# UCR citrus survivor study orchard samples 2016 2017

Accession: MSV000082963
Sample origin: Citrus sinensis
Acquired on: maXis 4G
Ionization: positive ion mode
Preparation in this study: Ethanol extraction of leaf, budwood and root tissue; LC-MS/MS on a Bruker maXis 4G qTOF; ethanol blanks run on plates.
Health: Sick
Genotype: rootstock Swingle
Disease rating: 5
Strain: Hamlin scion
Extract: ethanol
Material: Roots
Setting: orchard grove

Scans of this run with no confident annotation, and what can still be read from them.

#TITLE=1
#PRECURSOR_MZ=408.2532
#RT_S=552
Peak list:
	[408.254 100] = precursor
	[187.075 42] = C12H11O2+
	[121.028 21] = C7H5O2+
	[246.115 18]
	[122.032 4]
	[173.096 4] = C12H13O+
	[230.117 3] = C14H16NO2+ (C12H18O lost)
	[152.070 3] = C8H10NO2+
	[180.065 3] = C9H10NO3+
	[189.086 3]
	[188.078 2]
	[331.216 2]
	[366.911 1]
	[140.057 1]
	[361.218 1]
	[163.151 1]
	[386.125 1]
	[391.357 1]
	[230.057 1]
	[398.099 1]
	[119.086 1]
	[238.885 1]
	[309.317 1]
	[353.428 1]
	[248.111 1]
	[378.379 1]
	[357.114 1]
	[81.066 1]
	[147.013 1]
	[244.100 1]
	[343.213 1]
	[128.064 1]
	[292.965 1]
	[203.159 1]
	[333.205 1]
	[370.193 1]
//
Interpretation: Tentative composition C26H34NO3+. A better scan would help confirm this. (p = 0.80)

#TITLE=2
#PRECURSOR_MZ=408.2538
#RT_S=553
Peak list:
	[408.253 100] = precursor
	[187.074 27] = C12H11O2+
	[246.112 11] = C14H16NO3+ (C12H18 lost)
	[121.028 11] = C7H5O2+
	[188.078 4]
	[180.064 3] = C9H10NO3+
	[173.094 3] = C12H13O+
	[152.071 3] = C8H10NO2+
	[230.124 2]
	[247.109 2] = C18H15O+ (C8H19NO2 lost)
	[131.092 1]
	[352.228 1] = C23H30NO2+ (C3H4O lost)
	[358.716 1]
	[174.095 1]
	[368.878 1]
	[389.062 1]
	[251.147 1]
	[356.103 1]
	[161.135 1]
	[217.072 1]
	[248.110 1]
	[406.188 1]
	[86.010 1]
	[302.168 1]
	[267.872 1]
	[151.115 1]
	[323.053 1]
	[336.971 1]
	[195.846 1]
	[229.124 1]
	[333.086 1]
	[351.346 1]
	[375.088 1]
	[376.704 1]
	[261.120 1]
	[135.053 1]
//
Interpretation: Tentative composition C26H34NO3+. A better scan would help confirm this. (p = 0.80)

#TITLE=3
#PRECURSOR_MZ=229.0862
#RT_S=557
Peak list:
	[229.086 100] = precursor
	[175.040 10] = C10H7O3+ (C4H6 lost)
	[214.059 5]
	[201.056 4]
	[213.057 4]
	[131.050 4] = C9H7O+ (C5H6O2 lost)
	[187.040 3] = C11H7O3+ (C3H6 lost)
	[173.064 2]
	[158.070 2]
	[187.074 2] = C12H11O2+ (C2H2O lost)
	[201.089 2]
	[159.043 2] = C10H7O2+ (C4H6O lost)
	[173.092 1]
	[189.059 1]
	[147.043 1] = C9H7O2+ (C5H6O lost)
	[172.090 1]
	[176.043 1]
	[212.083 1]
	[155.086 1] = C12H11+ (C2H2O3 lost)
	[190.061 1]
	[168.055 1]
	[189.188 1]
	[190.081 1]
	[116.062 1]
	[159.075 1]
	[185.060 1] = C12H9O2+ (C2H4O lost)
	[208.061 1]
	[216.094 1]
	[119.055 1]
	[128.061 1]
	[129.071 1]
	[153.067 1]
	[200.083 1]
	[152.061 1]
	[155.044 1]
	[214.012 1]
//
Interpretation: C14H13O3+; most likely C14H12O3 as [M+H]+. No structure assigned. Likely class: Coumarins and derivatives. A better scan would help confirm this. (p = 0.80).
Ranked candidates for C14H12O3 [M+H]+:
  Seselin, CC1(C)C=Cc2c(ccc3ccc(=O)oc23)O1, p=0.08
  angenomalin, C=C(C)C1Cc2c(ccc3ccc(=O)oc23)O1, p=0.07
  not listed, p=0.85

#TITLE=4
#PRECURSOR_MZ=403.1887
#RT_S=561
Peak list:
	[403.189 100] = precursor
	[335.125 66] = C19H20NaO4+ (C5H8 lost)
	[334.118 39]
	[336.127 8]
	[319.093 4] = C18H16NaO4+ (C6H12 lost)
	[337.128 2]
	[352.126 2]
	[284.066 2]
	[375.145 1]
	[293.074 1]
	[353.141 1]
//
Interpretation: C24H28NaO4+; most likely C24H28O4 as [M+Na]+. No structure assigned. Likely class: Coumarins and derivatives. Another ion of the same compound would help confirm this. (p = 0.81)

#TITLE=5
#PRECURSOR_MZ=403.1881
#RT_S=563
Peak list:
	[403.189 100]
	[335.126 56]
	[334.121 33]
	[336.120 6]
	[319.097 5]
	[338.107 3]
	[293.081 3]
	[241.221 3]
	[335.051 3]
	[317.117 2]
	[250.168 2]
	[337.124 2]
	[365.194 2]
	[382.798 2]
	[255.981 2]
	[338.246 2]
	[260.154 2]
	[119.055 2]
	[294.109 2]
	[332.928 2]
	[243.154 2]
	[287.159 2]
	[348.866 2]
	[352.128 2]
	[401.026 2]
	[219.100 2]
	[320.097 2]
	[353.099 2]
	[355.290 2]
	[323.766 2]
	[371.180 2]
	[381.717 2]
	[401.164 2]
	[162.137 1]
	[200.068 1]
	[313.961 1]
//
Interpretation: Tentative composition C24H28NaO4+.

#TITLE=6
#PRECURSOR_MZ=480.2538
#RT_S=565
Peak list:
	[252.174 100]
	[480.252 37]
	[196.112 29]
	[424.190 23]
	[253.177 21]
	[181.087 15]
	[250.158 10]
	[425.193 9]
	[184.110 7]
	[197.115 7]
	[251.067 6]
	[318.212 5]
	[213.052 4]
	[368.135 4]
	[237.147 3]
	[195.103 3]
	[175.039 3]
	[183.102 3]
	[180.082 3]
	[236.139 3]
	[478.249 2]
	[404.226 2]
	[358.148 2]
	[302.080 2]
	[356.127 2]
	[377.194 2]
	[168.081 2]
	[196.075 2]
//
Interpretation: Mass differences fit C4H8 to 424.190. Candidate ion formulas, none certain: C20H38N3O10+ (score 0.12, explains 87%).

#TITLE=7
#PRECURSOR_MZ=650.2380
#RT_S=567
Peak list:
	[650.238 100] = precursor
	[338.101 29] = C19H16NO5+
	[310.108 13] = C18H16NO4+
	[340.118 9] = C19H18NO5+
	[339.107 4]
	[310.068 4]
	[255.065 2] = C15H11O4+
	[311.111 2]
	[313.145 2] = C19H21O4+
	[284.059 2]
	[272.056 1] = C14H10NO5+
	[267.050 1] = C12H11O7+
	[403.193 1]
	[381.209 1]
	[324.089 1]
	[257.079 1]
	[341.121 1]
	[256.062 1]
	[298.066 1]
	[292.093 1]
	[325.095 1]
	[258.083 1]
	[242.047 1]
	[297.062 1]
	[342.127 1]
	[325.132 1]
	[621.192 1]
	[268.062 1]
	[322.111 1]
//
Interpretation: C38H36NO9+; most likely C38H35NO9 as [M+H]+. No structure assigned. (p = 0.75)

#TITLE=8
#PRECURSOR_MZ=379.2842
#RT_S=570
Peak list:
	[333.242 100] = C21H33O3+ (C2H6O lost)
	[313.143 65]
	[379.284 45] = precursor
	[315.233 33] = C21H31O2+ (C2H8O2 lost)
	[257.082 17]
	[334.245 17]
	[314.146 14]
	[123.117 11] = C9H15+
	[95.085 11] = C7H11+
	[289.252 9] = C20H33O+ (C3H6O3 lost)
	[109.101 9] = C8H13+
	[287.237 9] = C20H31O+ (C3H8O3 lost)
	[81.070 8] = C6H9+
	[121.101 8] = C9H13+
	[173.136 6]
	[271.101 6]
	[135.116 6] = C10H15+
	[79.055 5] = C6H7+
	[279.212 5] = C21H27+ (C2H12O4 lost)
	[297.110 5]
	[133.102 5] = C10H13+
	[297.221 5] = C21H29O+ (C2H10O3 lost)
	[305.248 5] = C20H33O2+ (C3H6O2 lost)
	[149.133 4] = C11H17+
	[335.254 4]
	[258.084 4]
	[333.166 4]
	[83.087 4]
	[259.200 4]
	[187.041 4]
	[163.146 4]
	[215.028 4]
	[203.032 4]
	[290.255 4]
	[316.236 3]
	[259.092 3]
//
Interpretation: Tentative composition C23H39O4+. (p = 0.64)

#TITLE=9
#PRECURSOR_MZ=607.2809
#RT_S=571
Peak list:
	[607.280 100] = precursor
	[338.103 68] = C19H16NO5+
	[589.268 40] = C37H37N2O5+ (H2O lost)
	[310.106 23] = C18H16NO4+
	[340.114 19]
	[590.276 18]
	[339.104 11]
	[605.263 10]
	[252.175 7] = C18H22N+
	[229.088 6]
	[250.158 5] = C18H20N+
	[267.055 4]
	[312.107 4]
	[390.132 4] = C23H20NO5+
	[194.094 4]
	[591.275 3]
	[533.203 3] = C33H29N2O5+ (C4H10O lost)
	[311.111 3]
	[534.209 3]
	[325.095 3] = C21H13N2O2+
	[549.243 3]
	[604.333 3]
	[425.188 3]
	[341.117 3]
	[284.054 2]
	[505.204 2]
	[297.051 2]
	[309.097 2]
	[226.081 2]
	[449.159 2]
	[189.073 2]
	[236.140 2]
	[292.096 2]
	[417.240 2]
	[376.118 2]
	[503.207 2]
//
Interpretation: Tentative composition C37H39N2O6+. (p = 0.74)

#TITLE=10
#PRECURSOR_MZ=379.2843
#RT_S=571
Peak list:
	[333.243 100] = C21H33O3+ (C2H6O lost)
	[379.281 42] = precursor
	[315.232 32] = C21H31O2+ (C2H8O2 lost)
	[313.143 28]
	[95.085 17] = C7H11+
	[334.246 14]
	[149.131 14] = C11H17+
	[135.116 12] = C10H15+
	[123.116 11] = C9H15+
	[81.069 10] = C6H9+
	[109.103 9]
	[287.236 9] = C20H31O+ (C3H8O3 lost)
	[269.226 9] = C20H29+ (C3H10O4 lost)
	[133.101 9] = C10H13+
	[289.251 8] = C20H33O+ (C3H6O3 lost)
	[127.037 8]
	[316.233 7]
	[121.103 7]
	[93.069 6] = C7H9+
	[161.135 5]
	[147.115 5]
	[115.038 5] = C5H7O3+
	[185.131 5] = C14H17+ (C9H22O4 lost)
	[297.218 4]
	[175.145 4]
	[163.146 4]
	[257.083 4]
	[314.144 4]
	[119.084 4]
	[137.095 4]
	[105.071 3]
	[279.214 3]
	[305.251 3]
	[173.131 3]
	[257.192 3]
	[333.184 3]
//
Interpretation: C23H39O4+; most likely C23H38O4 as [M+H]+. No structure assigned. (p = 0.80)

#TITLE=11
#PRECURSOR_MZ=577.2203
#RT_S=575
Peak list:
	[577.219 100] = precursor
	[265.084 18]
	[335.124 16]
	[574.213 6]
	[574.717 6]
	[453.165 5]
	[336.129 3]
	[575.218 3]
	[453.666 2]
	[266.086 2]
	[315.106 2]
	[306.105 2]
	[437.216 1]
	[427.150 1]
	[575.719 1]
	[313.143 1] = C19H21O4+
	[341.118 1]
	[283.091 1]
//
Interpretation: C34H34NaO7+; most likely C34H34O7 as [M+Na]+. No structure assigned. Likely class: Coumarins and derivatives. A better scan would help confirm this. (p = 0.92).
Ranked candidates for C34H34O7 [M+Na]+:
  C=CC(C)(C)c1c2c3c(c4ccc(=O)oc14)OC(C)(C=Cc1c(OC)ccc4ccc(=O)oc14)CC3CC(C)(C)O2, p=0.11
  C=CC(C)(C)c1c2c3c(c4ccc(=O)oc14)OC(C)(C=Cc1cc4ccc(=O)oc4cc1OC)CC3CC(C)(C)O2 (in silico), p=0.06
  not listed, p=0.83

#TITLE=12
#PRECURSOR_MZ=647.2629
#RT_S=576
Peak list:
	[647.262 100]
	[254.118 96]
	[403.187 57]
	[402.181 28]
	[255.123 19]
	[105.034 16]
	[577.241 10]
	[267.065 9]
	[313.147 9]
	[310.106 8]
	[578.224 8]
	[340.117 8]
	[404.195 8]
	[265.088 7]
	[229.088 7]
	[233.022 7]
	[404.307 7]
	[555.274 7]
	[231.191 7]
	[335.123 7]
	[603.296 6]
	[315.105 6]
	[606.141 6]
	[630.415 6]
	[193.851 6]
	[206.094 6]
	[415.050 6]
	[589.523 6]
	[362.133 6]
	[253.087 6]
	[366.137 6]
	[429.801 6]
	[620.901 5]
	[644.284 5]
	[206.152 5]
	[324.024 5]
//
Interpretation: The ion is C38H40NaO8+. A better scan would help confirm this.

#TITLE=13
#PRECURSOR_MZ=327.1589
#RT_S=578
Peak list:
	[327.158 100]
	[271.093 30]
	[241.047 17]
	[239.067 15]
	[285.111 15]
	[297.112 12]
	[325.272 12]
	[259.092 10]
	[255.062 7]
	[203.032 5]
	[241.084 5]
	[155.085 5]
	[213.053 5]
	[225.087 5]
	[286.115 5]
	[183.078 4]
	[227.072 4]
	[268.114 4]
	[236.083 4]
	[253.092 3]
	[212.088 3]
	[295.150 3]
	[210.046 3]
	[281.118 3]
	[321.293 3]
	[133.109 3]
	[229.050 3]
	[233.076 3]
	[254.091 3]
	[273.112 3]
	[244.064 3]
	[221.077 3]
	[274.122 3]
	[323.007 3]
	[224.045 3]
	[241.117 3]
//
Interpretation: The ion is C20H23O4+. A better scan would help confirm this.

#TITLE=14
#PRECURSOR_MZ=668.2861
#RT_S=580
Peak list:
	[668.287 100] = precursor
	[354.134 14] = C20H20NO5+
	[273.066 11]
	[288.087 7] = C15H14NO5+
	[257.083 5]
	[286.064 5]
	[324.089 5] = C18H14NO5+
	[340.116 5] = C19H18NO5+
	[339.109 5]
	[325.138 4]
	[181.088 4]
	[313.136 4]
	[381.209 3]
	[339.154 3]
	[258.082 3] = C7H16NO9+
	[175.038 3] = C10H7O3+
	[298.071 3] = C16H12NO5+
	[325.105 3] = C19H17O5+
	[345.237 3]
	[231.062 2]
	[205.050 2] = C11H9O4+
	[312.085 2] = C17H14NO5+
	[239.102 2]
	[247.139 2]
	[290.129 2]
	[286.089 2] = C12H16NO7+
	[382.210 2]
	[343.243 2] = C26H31+
	[502.280 2]
	[566.188 2]
	[296.069 2]
	[666.253 2]
	[638.263 2]
	[216.066 2] = C12H10NO3+
	[271.094 2] = C16H15O4+
	[314.153 2] = C22H20NO+
//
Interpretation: C39H42NO9+; most likely C39H41NO9 as [M+H]+. No structure assigned. Likely class: Quinolines and derivatives. A better scan would help confirm this. (p = 0.85).
Ranked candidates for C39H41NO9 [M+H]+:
  C=CC(C)(C)c1cc2c(O)c3c(c(C(C)(C)C=C)c2oc1=O)OC(C)(C)CC3c1c(OC)cc(O)c2c(=O)c3ccc(O)c(OC)c3[nH]c12, p=0.15
  not listed, p=0.85

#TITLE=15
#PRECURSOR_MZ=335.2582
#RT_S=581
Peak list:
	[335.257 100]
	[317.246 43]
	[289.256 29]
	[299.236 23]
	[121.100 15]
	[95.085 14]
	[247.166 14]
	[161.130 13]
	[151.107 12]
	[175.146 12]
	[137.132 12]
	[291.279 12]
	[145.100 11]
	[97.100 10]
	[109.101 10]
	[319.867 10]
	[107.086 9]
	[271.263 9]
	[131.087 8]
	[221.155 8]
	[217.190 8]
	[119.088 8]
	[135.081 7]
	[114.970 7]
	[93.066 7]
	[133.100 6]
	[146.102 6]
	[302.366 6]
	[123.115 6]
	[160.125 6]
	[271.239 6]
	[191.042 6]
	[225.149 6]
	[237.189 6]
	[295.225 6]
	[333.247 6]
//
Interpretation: The ion is C21H35O3+.
